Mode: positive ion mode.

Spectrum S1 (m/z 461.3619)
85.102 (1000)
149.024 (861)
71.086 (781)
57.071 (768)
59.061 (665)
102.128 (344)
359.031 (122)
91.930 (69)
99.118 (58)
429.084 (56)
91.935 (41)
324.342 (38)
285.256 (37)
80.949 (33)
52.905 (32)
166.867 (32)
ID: [M+H]+ of C29H48O4; a weak lead is CC(C)CCCCCCCCOC(=O)c1ccccc1C(=O)OCCCCCCCC(C)C or something close to it. Likely class: Benzene and substituted derivatives. Confidence 0.51. tR 13.4 min.
Peak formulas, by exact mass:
  m/z 57.071 C4H9+
  m/z 71.086 C5H11+
  m/z 85.102 C6H13+
  m/z 99.118 C7H15+
  m/z 149.024 C8H5O3+
Structure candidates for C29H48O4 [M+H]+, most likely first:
  0.10 CC(C)CCCCCCCCOC(=O)c1ccccc1C(=O)OCCCCCCCC(C)C
  0.08 1-O-decyl 2-O-undecyl benzene-1,2-dicarboxylate, CCCCCCCCCCCOC(=O)c1ccccc1C(=O)OCCCCCCCCCC
  0.05 CC(C)CCCCCCCCCCOC(=O)c1ccccc1C(=O)OCCCCCC(C)C
  0.04 1-O-decyl 2-O-(9-methyldecyl) benzene-1,2-dicarboxylate, CCCCCCCCCCOC(=O)c1ccccc1C(=O)OCCCCCCCCC(C)C
  0.03 2-O-(8-methylnonyl) 1-O-undecyl benzene-1,2-dicarboxylate, CCCCCCCCCCCOC(=O)c1ccccc1C(=O)OCCCCCCCC(C)C
  0.70 none of these

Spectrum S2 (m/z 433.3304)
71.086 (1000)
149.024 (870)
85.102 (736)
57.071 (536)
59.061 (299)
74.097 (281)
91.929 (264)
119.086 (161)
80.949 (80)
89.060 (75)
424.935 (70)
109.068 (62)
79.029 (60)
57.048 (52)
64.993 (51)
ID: C27H45O4+; most likely C27H44O4 as [M+H]+. No structure assigned. Likely class: Benzene and substituted derivatives. Confidence 0.88. tR 13.2 min.
Peak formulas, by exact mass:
  m/z 57.071 C4H9+
  m/z 71.086 C5H11+
  m/z 85.102 C6H13+
  m/z 119.086 C9H11+
  m/z 149.024 C8H5O3+
Structure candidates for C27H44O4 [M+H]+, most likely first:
  0.14 CC(C)CCCCCCCOC(=O)c1ccccc1C(=O)OCCCCCCC(C)C
  0.09 2-O-decyl 1-O-nonyl benzene-1,2-dicarboxylate, CCCCCCCCCCOC(=O)c1ccccc1C(=O)OCCCCCCCCC
  0.77 none of these

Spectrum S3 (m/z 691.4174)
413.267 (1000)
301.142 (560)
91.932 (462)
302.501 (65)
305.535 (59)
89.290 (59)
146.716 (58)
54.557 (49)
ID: C40H60NaO8+; most likely C40H60O8 as [M+Na]+. No structure assigned. Confidence 0.82. tR 13.2 min.
Structure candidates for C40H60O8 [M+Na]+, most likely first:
  0.17 CCC(C)C(=O)c1c(O)c(CC=C(C)C)c(O)c(C(CCCCC(C)C)c2c(O)c(CC=C(C)C)c(O)c(C(O)C(C)CC)c2O)c1O (in silico)
  0.83 none of these

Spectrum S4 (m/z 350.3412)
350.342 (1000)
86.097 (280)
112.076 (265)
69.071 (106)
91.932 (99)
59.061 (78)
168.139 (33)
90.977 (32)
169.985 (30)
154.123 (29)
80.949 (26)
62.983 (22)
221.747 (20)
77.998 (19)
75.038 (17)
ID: C23H44NO+; most likely C23H43NO as [M+H]+. No structure assigned. Likely class: Piperidines. Confidence 0.85. tR 13.1 min.
Peak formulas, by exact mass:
  m/z 69.071 C5H9+
  m/z 86.097 C5H12N+
  m/z 112.076 C6H10NO+
  m/z 154.123 C9H16NO+
  m/z 168.139 C10H18NO+
  m/z 350.342 C23H44NO+ precursor

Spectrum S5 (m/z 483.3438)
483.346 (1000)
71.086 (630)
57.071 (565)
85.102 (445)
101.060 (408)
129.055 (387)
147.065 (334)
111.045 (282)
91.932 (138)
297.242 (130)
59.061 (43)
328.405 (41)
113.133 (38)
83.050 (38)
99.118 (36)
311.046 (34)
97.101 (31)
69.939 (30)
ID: C29H48NaO4+; most likely C29H48O4 as [M+Na]+. No structure assigned. Likely class: Benzene and substituted derivatives. This ion alone may not settle the call. Confidence 0.87. tR 13.2 min.
Peak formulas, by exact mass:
  m/z 57.071 C4H9+
  m/z 71.086 C5H11+
  m/z 83.050 C5H7O+
  m/z 85.102 C6H13+
  m/z 97.101 C7H13+
  m/z 99.118 C7H15+
  m/z 101.060 C5H9O2+
  m/z 111.045 C6H7O2+
  m/z 113.133 C8H17+
  m/z 129.055 C6H9O3+
  m/z 147.065 C6H11O4+
  m/z 483.346 C29H48NaO4+ precursor

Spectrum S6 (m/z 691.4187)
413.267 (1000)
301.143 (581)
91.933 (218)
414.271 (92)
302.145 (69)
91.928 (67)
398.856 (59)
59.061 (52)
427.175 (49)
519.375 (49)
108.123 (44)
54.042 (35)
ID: C40H60NaO8+; most likely C40H60O8 as [M+Na]+. No structure assigned. A better scan would help confirm this. Confidence 0.76. tR 13.0 min.
Structure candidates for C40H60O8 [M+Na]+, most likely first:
  0.12 CCC(C)C(=O)c1c(O)c(CC=C(C)C)c(O)c(C(CCCCC(C)C)c2c(O)c(CC=C(C)C)c(O)c(C(O)C(C)CC)c2O)c1O (in silico)
  0.88 none of these

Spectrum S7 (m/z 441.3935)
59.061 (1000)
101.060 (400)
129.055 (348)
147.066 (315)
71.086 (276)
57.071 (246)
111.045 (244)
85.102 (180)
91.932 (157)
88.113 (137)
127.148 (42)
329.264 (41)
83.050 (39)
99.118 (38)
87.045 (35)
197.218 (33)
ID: C27H53O4+; most likely C27H52O4 as [M+H]+. No structure assigned. Likely class: Fatty Acyls. Confidence 0.90. tR 13.3 min.
Peak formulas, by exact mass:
  m/z 57.071 C4H9+
  m/z 71.086 C5H11+
  m/z 85.102 C6H13+
  m/z 101.060 C5H9O2+
  m/z 111.045 C6H7O2+
  m/z 127.148 C9H19+
  m/z 129.055 C6H9O3+
  m/z 147.066 C6H11O4+
Structure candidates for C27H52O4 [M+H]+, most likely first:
  0.14 CCCCCCCCCCCCCOC(=O)CCCCC(=O)OCCCCCCCC (in silico)
  0.86 none of these

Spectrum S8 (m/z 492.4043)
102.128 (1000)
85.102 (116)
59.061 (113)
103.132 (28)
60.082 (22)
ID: Ion formula probably C30H54NO4+. Confidence 0.81. tR 13.0 min.
Peak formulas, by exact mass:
  m/z 85.102 C6H13+

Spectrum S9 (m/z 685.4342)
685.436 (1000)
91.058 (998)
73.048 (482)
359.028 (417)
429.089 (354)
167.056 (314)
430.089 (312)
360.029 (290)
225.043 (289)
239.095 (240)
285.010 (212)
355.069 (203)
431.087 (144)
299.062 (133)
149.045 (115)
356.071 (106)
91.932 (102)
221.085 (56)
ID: Likely siloxane background ion. Confidence 0.95. tR 13.1 min.

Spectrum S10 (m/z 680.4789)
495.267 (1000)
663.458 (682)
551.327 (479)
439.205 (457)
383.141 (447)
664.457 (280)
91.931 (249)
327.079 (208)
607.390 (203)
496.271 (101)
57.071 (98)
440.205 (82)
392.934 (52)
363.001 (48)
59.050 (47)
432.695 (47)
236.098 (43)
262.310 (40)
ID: [M+NH4]+ of C42H63O4P, probably Tris(2,4-di-tert-butylphenyl)phosphate, CC(C)(C)c1ccc(OP(=O)(Oc2ccc(C(C)(C)C)cc2C(C)(C)C)Oc2ccc(C(C)(C)C)cc2C(C)(C)C)c(C(C)(C)C)c1. Likely class: Organic phosphoric acids and derivatives. Confidence 0.84. tR 13.1 min.
Peak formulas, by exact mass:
  m/z 57.071 C4H9+
  m/z 59.050 C3H7O+
  m/z 383.141 C22H24O4P+
  m/z 439.205 C26H32O4P+
  m/z 495.267 C30H40O4P+
  m/z 551.327 C34H48O4P+
  m/z 607.390 C38H56O4P+ (loss of C4H11N)
  m/z 663.458 C42H64O4P+ (loss of NH3)
Structure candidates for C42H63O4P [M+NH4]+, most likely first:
  0.84 Tris(2,4-di-tert-butylphenyl)phosphate, CC(C)(C)c1ccc(OP(=O)(Oc2ccc(C(C)(C)C)cc2C(C)(C)C)Oc2ccc(C(C)(C)C)cc2C(C)(C)C)c(C(C)(C)C)c1
  0.16 none of these

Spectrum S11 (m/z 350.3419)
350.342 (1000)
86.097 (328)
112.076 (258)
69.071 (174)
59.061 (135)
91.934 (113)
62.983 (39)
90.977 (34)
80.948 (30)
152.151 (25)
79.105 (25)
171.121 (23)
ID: C23H44NO+; most likely C23H43NO as [M+H]+. No structure assigned. Likely class: Piperidines. Confidence 0.87. tR 12.7 min.
Peak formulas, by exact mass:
  m/z 69.071 C5H9+
  m/z 86.097 C5H12N+
  m/z 112.076 C6H10NO+
  m/z 350.342 C23H44NO+ precursor

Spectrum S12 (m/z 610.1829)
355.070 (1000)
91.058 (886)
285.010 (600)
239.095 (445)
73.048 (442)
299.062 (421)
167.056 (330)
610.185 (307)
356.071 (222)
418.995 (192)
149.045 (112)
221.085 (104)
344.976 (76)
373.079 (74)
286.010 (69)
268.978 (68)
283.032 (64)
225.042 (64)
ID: Likely siloxane background ion. Confidence 0.95. tR 13.2 min.

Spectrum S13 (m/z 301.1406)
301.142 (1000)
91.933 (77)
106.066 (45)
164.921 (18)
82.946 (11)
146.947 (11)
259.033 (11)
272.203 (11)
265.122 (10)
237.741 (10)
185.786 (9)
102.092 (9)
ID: Mass differences fit 2 H2O to 265.122. Low-mass fragments fit 106.066 C7H8N+. tR 12.9 min.

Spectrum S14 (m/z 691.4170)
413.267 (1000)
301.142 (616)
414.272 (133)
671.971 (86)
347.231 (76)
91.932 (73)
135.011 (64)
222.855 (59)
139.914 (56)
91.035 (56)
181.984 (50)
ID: C40H60NaO8+; most likely C40H60O8 as [M+Na]+. No structure assigned. Confidence 0.81. tR 13.5 min.

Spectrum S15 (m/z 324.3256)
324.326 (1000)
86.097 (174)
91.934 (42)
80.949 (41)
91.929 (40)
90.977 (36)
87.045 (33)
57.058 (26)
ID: [M+H]+ of C21H41NO; a weak lead is 1-piperidin-1-ylhexadecan-1-one, CCCCCCCCCCCCCCCC(=O)N1CCCCC1 or something close to it. Confidence 0.50. tR 12.9 min.
Peak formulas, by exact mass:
  m/z 86.097 C5H12N+
  m/z 324.326 C21H42NO+ precursor
Structure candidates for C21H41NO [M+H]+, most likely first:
  0.27 1-piperidin-1-ylhexadecan-1-one, CCCCCCCCCCCCCCCC(=O)N1CCCCC1
  0.73 none of these

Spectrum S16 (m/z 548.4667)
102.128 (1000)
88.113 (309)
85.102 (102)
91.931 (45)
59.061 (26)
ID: Formula candidates: C34H62NO4+, score 0.77. Low-mass fragments fit 102.128 C6H16N+, 88.113 C5H14N+, 85.102 C6H13+. tR 13.0 min.

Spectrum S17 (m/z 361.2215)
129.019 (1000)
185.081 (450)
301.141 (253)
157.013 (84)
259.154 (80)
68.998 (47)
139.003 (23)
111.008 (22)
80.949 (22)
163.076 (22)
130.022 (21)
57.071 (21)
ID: Likely Tributyl citrate, CCCCOC(=O)CC(O)(CC(=O)OCCCC)C(=O)OCCCC or a close isomer (C18H32O7, [M+H]+). Likely class: Carboxylic acids and derivatives. Confidence 0.89. tR 12.8 min.
Peak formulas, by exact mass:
  m/z 68.998 C3HO2+
  m/z 129.019 C5H5O4+
  m/z 157.013 C6H5O5+
  m/z 185.081 C9H13O4+
  m/z 259.154 C13H23O5+
Structure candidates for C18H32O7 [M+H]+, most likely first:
  0.44 Tributyl citrate, CCCCOC(=O)CC(O)(CC(=O)OCCCC)C(=O)OCCCC
  0.05 tris(2-methylpropyl) 2-hydroxypropane-1,2,3-tricarboxylate, CC(C)COC(=O)CC(O)(CC(=O)OCC(C)C)C(=O)OCC(C)C
  0.51 none of these

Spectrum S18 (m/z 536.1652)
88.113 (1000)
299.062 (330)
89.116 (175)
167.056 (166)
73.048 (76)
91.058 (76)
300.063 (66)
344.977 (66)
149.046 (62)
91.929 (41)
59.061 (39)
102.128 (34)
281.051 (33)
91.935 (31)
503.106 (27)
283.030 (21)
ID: Likely siloxane background ion. Confidence 0.95. tR 12.8 min.

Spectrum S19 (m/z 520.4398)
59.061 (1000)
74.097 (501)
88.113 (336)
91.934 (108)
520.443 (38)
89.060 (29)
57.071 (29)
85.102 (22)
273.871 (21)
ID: Low-mass fragments fit 88.113 C5H14N+, 74.097 C4H12N+, 59.061 C2H7N2+. tR 13.1 min.

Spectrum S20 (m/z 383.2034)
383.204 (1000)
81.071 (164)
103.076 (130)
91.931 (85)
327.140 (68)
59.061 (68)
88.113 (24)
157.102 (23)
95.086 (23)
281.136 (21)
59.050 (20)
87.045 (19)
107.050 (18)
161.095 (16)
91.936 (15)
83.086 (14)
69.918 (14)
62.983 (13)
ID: [M+Na]+ of C18H32O7, probably Tributyl citrate, CCCCOC(=O)CC(O)(CC(=O)OCCCC)C(=O)OCCCC. Likely class: Carboxylic acids and derivatives. This ion alone may not settle the call. Confidence 0.81. tR 13.5 min.
Peak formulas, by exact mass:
  m/z 59.050 C3H7O+
  m/z 62.983 C2NaO+
  m/z 81.071 C6H9+
  m/z 83.086 C6H11+
  m/z 87.045 C4H7O2+
  m/z 95.086 C7H11+
  m/z 103.076 C5H11O2+
  m/z 107.050 C7H7O+
  m/z 157.102 C12H13+
  m/z 327.140 C14H24NaO7+ (loss of C4H8)
  m/z 383.204 C18H32NaO7+ precursor

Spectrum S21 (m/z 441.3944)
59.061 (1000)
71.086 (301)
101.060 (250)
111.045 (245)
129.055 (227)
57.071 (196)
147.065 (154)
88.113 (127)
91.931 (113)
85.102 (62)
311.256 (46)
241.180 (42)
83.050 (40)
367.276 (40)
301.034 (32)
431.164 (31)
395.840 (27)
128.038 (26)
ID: C27H53O4+; most likely C27H52O4 as [M+H]+. No structure assigned. Likely class: Fatty Acyls. Confidence 0.90. tR 12.7 min.
Peak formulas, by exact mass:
  m/z 57.071 C4H9+
  m/z 71.086 C5H11+
  m/z 83.050 C5H7O+
  m/z 85.102 C6H13+
  m/z 101.060 C5H9O2+
  m/z 111.045 C6H7O2+
  m/z 129.055 C6H9O3+
  m/z 147.065 C6H11O4+
  m/z 241.180 C14H25O3+
  m/z 311.256 C19H35O3+
Structure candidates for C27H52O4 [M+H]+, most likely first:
  0.14 CCCCCCCCCCCCCOC(=O)CCCCC(=O)OCCCCCCCC (in silico)
  0.86 none of these

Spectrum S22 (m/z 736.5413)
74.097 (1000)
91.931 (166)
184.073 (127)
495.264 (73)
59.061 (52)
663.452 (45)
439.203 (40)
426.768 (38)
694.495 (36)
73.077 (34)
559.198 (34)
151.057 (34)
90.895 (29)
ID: Low-mass fragments fit 74.097 C4H12N+, 59.061 C2H7N2+. tR 13.1 min.

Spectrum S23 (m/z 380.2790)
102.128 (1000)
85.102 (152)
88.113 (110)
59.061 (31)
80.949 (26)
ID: Ion formula probably C22H38NO4+. Confidence 0.82. tR 13.3 min.
Peak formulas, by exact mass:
  m/z 85.102 C6H13+
  m/z 88.113 C5H14N+
  m/z 102.128 C6H16N+

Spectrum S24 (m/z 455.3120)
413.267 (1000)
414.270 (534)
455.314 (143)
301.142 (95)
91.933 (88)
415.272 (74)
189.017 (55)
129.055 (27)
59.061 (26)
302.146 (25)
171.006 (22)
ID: Ion formula probably C27H44NaO4+. Confidence 0.58. tR 13.1 min.
Peak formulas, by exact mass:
  m/z 189.017 C8H6NaO4+
  m/z 301.142 C16H22NaO4+
  m/z 413.267 C24H38NaO4+ (loss of C3H6)
  m/z 455.314 C27H44NaO4+ precursor
Structure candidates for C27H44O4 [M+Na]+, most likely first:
  0.29 1-O-hexadecyl 2-O-propan-2-yl benzene-1,2-dicarboxylate, CCCCCCCCCCCCCCCCOC(=O)c1ccccc1C(=O)OC(C)C
  0.71 none of these

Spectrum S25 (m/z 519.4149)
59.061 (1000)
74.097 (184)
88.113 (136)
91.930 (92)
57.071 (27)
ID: Formula candidates: C31H55N2O4+, score 0.54. The first would be C31H54N2O4 as [M+H]+. If C31H55N2O4+: assigned ions: 88.113 C5H14N+, 74.097 C4H12N+, 59.061 C2H7N2+. tR 12.8 min.

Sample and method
Sample origin: Homo sapiens
MS platform: Q-Exactive
Preparation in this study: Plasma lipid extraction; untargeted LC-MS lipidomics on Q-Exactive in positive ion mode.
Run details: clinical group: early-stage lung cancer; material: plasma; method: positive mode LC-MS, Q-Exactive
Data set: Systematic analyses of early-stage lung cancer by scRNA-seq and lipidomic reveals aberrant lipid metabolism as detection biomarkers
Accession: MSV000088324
